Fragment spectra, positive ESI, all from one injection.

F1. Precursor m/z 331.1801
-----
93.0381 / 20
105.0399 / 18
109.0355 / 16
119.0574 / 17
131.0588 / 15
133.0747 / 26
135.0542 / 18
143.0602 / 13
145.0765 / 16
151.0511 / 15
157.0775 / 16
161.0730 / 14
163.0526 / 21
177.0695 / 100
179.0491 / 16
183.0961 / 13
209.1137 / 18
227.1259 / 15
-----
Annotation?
Fragments with one fitting formula: 143.0602 C9H7N2+. No formula scored well. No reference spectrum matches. RT 3.9 min.

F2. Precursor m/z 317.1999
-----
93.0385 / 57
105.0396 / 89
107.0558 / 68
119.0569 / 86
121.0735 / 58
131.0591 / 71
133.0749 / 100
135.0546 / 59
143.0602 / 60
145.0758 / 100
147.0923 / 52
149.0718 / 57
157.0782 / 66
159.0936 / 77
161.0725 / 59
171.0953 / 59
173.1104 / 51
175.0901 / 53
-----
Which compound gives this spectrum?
Fragments with one fitting formula: 143.0602 C9H7N2+. No formula scored well. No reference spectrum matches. RT 4.1 min.

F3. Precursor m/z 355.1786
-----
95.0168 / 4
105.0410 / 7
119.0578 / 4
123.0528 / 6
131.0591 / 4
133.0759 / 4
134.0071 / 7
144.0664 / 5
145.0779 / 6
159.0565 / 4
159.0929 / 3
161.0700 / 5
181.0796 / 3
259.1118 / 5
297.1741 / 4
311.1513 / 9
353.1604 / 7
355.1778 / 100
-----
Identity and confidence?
Fragments with one fitting formula: 133.0759 C8H9N2+. No formula scored well. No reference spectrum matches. RT 4.2 min.

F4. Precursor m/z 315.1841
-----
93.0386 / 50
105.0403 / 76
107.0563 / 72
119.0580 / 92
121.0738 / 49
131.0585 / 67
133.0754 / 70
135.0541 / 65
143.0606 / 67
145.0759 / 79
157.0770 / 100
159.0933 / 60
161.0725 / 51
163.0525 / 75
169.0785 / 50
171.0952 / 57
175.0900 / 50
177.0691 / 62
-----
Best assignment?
Fragments with one fitting formula: 143.0606 C9H7N2+. No formula scored well. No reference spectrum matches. RT 4.0 min.

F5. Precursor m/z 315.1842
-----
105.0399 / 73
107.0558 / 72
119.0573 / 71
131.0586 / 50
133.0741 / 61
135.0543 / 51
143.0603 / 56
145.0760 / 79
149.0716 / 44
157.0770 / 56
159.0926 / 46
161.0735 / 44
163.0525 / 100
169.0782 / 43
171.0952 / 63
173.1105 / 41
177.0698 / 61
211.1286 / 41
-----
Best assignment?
Fragments with one fitting formula: 143.0603 C9H7N2+. No formula scored well. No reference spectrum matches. RT 4.0 min.

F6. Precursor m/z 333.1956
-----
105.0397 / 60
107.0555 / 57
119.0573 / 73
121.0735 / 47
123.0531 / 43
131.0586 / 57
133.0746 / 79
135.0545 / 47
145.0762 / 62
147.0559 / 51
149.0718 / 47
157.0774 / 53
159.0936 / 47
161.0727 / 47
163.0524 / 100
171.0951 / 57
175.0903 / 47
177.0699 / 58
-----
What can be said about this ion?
No formula scored well. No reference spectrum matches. RT 4.0 min.

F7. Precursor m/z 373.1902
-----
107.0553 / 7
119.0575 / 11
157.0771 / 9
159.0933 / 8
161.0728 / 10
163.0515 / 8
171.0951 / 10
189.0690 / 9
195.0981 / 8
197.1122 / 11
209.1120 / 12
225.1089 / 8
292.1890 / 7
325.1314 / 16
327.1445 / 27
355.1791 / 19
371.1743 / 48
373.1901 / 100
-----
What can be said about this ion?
Precursor loses H2O to 355.1791. No formula scored well. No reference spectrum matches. RT 4.1 min.

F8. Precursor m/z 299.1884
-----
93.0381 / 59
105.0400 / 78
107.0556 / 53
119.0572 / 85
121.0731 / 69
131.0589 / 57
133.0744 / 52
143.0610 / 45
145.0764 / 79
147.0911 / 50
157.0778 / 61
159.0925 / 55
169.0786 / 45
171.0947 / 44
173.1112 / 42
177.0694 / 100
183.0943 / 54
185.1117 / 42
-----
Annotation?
Fragments with one fitting formula: 143.0610 C9H7N2+. No formula scored well. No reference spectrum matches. RT 4.0 min.

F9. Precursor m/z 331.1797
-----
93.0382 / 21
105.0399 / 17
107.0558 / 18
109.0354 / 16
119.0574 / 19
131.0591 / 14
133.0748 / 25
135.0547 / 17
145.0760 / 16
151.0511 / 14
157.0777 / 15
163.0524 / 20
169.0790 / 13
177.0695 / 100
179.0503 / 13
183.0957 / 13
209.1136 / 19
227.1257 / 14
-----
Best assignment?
No formula scored well. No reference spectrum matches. RT 3.9 min.

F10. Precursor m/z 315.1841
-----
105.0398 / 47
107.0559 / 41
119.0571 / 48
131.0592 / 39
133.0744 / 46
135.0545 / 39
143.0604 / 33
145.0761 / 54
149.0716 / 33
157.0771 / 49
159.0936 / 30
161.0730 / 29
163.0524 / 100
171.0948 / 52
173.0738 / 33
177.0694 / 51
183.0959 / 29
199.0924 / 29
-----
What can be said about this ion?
Fragments with one fitting formula: 143.0604 C9H7N2+. No formula scored well. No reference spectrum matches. RT 4.0 min.

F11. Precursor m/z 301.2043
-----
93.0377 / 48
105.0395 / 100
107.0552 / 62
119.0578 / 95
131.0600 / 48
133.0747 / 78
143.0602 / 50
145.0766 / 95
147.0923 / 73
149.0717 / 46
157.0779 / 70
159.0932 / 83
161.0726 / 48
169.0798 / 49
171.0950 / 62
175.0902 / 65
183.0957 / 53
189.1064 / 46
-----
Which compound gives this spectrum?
No formula scored well. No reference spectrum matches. RT 4.1 min.

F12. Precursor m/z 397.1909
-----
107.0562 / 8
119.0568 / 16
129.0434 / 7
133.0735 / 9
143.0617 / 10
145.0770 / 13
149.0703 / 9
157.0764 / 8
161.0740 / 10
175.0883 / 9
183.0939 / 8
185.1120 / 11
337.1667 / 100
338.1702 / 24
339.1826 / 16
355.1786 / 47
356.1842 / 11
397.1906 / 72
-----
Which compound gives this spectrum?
Precursor loses C2H2O to 355.1786. No formula scored well. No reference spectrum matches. RT 4.2 min.

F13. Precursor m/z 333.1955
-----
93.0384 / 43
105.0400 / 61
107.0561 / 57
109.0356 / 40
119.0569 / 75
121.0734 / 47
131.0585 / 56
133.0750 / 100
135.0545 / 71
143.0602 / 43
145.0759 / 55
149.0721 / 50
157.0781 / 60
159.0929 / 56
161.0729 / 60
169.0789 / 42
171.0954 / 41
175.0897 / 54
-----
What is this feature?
Fragments with one fitting formula: 143.0602 C9H7N2+. No formula scored well. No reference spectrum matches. RT 4.2 min.

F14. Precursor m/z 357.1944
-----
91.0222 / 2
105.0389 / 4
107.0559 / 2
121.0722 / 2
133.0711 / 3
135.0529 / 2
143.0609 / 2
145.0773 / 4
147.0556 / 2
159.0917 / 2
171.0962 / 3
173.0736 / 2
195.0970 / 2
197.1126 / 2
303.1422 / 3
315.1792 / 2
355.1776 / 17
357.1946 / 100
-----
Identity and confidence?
Fragments with one fitting formula: 143.0609 C9H7N2+. Ranked ion formulas (unconfirmed): C17H30N2O4P+ (37% of fragment height). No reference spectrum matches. RT 4.0 min.

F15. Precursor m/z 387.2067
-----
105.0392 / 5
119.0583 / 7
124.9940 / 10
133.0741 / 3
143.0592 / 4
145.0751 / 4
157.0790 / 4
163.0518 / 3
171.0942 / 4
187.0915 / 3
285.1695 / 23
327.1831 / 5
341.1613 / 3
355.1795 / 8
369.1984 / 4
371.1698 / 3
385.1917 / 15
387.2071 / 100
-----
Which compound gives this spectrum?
Precursor loses CH4O to 355.1795. No formula scored well. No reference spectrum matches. RT 4.1 min.

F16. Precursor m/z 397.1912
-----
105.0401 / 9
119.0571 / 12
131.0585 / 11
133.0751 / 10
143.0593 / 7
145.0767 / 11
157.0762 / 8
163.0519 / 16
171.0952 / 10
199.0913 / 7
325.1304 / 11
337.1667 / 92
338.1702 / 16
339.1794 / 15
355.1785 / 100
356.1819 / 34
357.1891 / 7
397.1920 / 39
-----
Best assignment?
No formula scored well. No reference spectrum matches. RT 3.9 min.

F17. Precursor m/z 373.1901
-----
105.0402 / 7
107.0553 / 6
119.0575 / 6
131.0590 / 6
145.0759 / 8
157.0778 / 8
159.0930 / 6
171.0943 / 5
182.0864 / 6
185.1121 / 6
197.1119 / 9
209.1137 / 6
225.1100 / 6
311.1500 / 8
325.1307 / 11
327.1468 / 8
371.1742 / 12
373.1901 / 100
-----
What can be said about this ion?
Precursor loses C2H6O to 327.1468. No formula scored well. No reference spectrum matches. RT 4.0 min.

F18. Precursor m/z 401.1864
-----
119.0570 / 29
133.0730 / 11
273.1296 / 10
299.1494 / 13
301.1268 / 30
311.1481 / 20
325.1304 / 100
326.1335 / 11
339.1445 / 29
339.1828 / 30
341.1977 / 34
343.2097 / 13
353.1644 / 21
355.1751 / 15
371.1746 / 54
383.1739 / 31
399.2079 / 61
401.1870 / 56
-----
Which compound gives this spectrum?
Precursor loses CH2O to 371.1746. No formula scored well. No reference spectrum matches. RT 4.0 min.

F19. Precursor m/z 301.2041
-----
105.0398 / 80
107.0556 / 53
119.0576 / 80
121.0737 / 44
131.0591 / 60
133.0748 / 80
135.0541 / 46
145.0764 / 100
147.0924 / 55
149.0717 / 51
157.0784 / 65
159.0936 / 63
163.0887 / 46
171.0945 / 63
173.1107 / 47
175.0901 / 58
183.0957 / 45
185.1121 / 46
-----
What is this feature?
No formula scored well. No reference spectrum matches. RT 4.1 min.

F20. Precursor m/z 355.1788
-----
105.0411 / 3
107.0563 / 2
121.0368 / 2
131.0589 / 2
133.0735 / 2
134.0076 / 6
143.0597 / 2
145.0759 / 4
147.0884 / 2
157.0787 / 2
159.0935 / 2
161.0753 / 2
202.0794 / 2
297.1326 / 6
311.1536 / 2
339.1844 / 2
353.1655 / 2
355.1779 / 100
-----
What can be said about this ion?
No formula scored well. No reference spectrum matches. RT 4.1 min.

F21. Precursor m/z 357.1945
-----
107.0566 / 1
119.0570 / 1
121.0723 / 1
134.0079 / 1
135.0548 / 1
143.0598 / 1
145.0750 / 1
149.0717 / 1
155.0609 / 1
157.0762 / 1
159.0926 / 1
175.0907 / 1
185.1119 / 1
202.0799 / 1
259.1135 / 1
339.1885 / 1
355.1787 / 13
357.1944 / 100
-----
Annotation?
Fragments with one fitting formula: 155.0609 C10H7N2+, 143.0598 C9H7N2+. No formula scored well. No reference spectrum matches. RT 4.0 min.

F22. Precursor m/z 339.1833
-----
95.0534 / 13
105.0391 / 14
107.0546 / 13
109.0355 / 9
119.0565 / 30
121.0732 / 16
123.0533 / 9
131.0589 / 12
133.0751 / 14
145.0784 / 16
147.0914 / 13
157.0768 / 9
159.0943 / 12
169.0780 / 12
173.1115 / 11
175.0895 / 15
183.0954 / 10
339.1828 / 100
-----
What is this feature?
Best ion formula, uncertain: C19H23N4O2+. A better scan would help confirm this. RT 4.0 min.

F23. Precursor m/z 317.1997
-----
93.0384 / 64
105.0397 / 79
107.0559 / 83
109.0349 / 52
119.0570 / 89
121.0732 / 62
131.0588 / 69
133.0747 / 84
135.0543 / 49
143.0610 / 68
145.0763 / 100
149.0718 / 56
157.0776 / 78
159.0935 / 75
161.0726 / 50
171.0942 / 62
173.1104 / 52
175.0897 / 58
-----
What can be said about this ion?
No formula scored well. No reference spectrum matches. RT 4.1 min.

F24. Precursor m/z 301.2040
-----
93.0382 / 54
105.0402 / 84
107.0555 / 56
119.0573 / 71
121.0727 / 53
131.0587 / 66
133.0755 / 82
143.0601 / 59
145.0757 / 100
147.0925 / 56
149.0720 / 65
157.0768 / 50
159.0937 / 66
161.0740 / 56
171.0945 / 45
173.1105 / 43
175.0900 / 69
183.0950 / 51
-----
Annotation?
No formula scored well. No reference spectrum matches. RT 4.2 min.

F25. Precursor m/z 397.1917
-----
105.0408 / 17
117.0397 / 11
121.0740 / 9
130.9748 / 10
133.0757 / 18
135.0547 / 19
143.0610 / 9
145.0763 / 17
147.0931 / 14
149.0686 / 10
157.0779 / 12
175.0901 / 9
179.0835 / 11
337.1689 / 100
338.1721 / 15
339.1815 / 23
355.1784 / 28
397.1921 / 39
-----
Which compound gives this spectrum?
Precursor loses C2H4O2 to 337.1689. Fragments with one fitting formula: 143.0610 C9H7N2+, 133.0757 C8H9N2+. No formula scored well. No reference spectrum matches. RT 4.0 min.

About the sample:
Organism or sample type: Sarcophyton glaucum
MS platform: maXis
Preparation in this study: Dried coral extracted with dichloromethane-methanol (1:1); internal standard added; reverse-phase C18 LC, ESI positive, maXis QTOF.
Run details: method: C18 reverse phase, ESI positive, maXis; latitude and longitude as deposited: 7.54 N, 134.47 E; genotype: clade D; extract: dichloromethane-methanol (1:1); material: soft coral tissue, dried
Study: Sarcophyton coral samples from Palau
